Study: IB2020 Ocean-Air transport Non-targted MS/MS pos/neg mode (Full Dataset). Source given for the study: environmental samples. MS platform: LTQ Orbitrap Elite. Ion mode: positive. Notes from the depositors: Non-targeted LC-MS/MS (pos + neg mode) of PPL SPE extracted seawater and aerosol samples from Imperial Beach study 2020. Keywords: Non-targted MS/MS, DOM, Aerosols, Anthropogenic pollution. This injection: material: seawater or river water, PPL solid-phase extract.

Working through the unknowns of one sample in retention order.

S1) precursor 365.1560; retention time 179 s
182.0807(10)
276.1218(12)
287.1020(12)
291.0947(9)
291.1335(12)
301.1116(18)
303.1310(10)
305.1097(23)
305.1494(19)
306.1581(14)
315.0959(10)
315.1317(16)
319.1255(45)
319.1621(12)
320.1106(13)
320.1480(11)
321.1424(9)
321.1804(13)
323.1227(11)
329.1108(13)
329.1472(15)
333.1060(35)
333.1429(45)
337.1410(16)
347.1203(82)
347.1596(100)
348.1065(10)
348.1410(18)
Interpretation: No annotation.

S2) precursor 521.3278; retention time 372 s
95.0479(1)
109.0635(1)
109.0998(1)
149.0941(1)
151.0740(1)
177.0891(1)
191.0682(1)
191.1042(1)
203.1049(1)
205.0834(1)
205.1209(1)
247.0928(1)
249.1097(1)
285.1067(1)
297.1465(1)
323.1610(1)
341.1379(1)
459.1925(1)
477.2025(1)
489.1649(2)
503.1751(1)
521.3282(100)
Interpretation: Ion formula C24H50NaO10+; adduct and structure open. Another ion of the same compound would help confirm this.

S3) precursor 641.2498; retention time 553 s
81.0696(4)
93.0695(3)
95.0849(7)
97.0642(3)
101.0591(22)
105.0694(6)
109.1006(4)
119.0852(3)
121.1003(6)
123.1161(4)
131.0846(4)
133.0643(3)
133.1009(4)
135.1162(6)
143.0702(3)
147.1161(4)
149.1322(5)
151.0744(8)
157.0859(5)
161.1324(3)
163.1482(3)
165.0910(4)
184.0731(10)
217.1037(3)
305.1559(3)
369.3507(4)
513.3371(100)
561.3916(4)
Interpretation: By mass alone: 151.0744 C9H11O2+, 135.1162 C10H15+, 121.1003 C9H13+, 105.0694 C8H9+, 101.0591 C5H9O2+, 95.0849 C7H11+.

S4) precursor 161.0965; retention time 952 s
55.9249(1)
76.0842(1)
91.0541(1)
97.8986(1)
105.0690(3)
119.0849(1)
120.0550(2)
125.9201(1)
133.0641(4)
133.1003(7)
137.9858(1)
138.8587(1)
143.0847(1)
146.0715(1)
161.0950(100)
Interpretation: Neutral losses: H2O to 143.0847, CO to 133.1003, C2H4 to 133.0641, C2H2O to 119.0849. By mass alone: 143.0847 C11H11+, 133.1003 C10H13+, 119.0849 C9H11+, 105.0690 C8H9+, 91.0541 C7H7+.
